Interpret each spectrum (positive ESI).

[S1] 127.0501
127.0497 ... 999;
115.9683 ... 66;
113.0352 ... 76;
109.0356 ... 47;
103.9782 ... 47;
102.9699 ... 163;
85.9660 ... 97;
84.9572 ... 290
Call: Tentative composition C5H7N2O2+. This scan alone may not settle the call. tR 33 s.

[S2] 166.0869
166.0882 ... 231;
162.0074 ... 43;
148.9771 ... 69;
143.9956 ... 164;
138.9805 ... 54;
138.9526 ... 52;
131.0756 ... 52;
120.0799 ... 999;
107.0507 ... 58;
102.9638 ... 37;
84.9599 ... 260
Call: [M+H]+ of C9H11NO2, probably Phenylalanine, NC(Cc1ccccc1)C(=O)O. Likely class: Carboxylic acids and derivatives. This scan alone may not settle the call. Confidence 0.88. tR 64 s.
Candidates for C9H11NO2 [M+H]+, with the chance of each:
- 88% Phenylalanine, NC(Cc1ccccc1)C(=O)O
- 12% not listed
Assigned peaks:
- 120.0799 C8H10N+ phenylalanine immonium

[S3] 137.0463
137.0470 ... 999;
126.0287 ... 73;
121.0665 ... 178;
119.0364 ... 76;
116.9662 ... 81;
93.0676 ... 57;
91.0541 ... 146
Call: The ion is C5H5N4O+. tR 80 s.

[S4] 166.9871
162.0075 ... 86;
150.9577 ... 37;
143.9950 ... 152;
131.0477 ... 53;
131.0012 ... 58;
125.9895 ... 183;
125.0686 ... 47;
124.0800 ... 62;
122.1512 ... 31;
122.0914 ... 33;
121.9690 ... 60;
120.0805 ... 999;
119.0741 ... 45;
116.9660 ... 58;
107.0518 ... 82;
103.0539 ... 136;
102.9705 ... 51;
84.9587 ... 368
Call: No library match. Formula: undetermined. tR 83 s.

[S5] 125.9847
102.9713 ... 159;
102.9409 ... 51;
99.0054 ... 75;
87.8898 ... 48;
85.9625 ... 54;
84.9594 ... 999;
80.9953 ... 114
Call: Likely inorganic or metal-containing ion. Confidence 0.80. tR 117 s.

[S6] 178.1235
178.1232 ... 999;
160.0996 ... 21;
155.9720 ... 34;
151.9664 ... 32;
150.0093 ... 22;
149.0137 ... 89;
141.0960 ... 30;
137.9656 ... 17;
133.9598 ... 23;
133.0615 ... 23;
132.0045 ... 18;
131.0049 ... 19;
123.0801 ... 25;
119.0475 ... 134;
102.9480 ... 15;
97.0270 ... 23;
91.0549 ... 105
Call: Tentative composition C11H16NO+. tR 127 s.

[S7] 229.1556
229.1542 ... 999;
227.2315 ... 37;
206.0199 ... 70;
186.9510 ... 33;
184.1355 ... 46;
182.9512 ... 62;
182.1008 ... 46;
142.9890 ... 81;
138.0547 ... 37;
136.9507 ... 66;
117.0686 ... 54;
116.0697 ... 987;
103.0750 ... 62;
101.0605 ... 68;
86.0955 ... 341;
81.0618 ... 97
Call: Ion C11H21N2O3+, likely [M+H]+ of C11H20N2O3; structure open. Confidence 0.79. tR 143 s.
Candidates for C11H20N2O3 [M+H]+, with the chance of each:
- 36% H-Ile-Pro-OH, CCC(C)C(N)C(=O)N1CCCC1C(=O)O
- 3% Leucylproline, CC(C)CC(N)C(=O)N1CCCC1C(=O)O
- 61% not listed
Assigned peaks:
- 86.0955 C5H12N+ (loss of C6H9NO3)
- 101.0605 C5H9O2+ (loss of C6H12N2O)
- 103.0750 C5H11O2+ (loss of C6H10N2O)
- 116.0697 C5H10NO2+ (loss of C6H11NO)
- 117.0686 C9H9+ (loss of C2H12N2O3)
- 229.1542 C11H21N2O3+ (precursor)

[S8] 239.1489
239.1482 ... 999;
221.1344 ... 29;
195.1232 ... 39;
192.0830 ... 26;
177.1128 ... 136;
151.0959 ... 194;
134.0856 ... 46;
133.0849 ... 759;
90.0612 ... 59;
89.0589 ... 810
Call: [M+H]+ of C10H22O6; probably pentaethylene glycol, OCCOCCOCCOCCOCCO or a near isomer. Confidence 0.80. tR 145 s.
Candidates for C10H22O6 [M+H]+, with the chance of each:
- 44% pentaethylene glycol, OCCOCCOCCOCCOCCO
- 56% not listed
Assigned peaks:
- 89.0589 C4H9O2+ (loss of C6H14O4)
- 133.0849 C6H13O3+ (loss of C4H10O3)
- 151.0959 C6H15O4+ (loss of C4H8O2)
- 177.1128 C8H17O4+ (loss of C2H6O2)
- 195.1232 C8H19O5+ (loss of C2H4O)
- 239.1482 C10H23O6+ (precursor)

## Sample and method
Source: Homo sapiens
MS platform: maXis
Study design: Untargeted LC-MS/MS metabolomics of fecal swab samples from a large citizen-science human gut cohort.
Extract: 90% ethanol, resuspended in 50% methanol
Clinical group: unhealthy (not otherwise specified)
Material: feces
Study: AmericanGut3K dataset
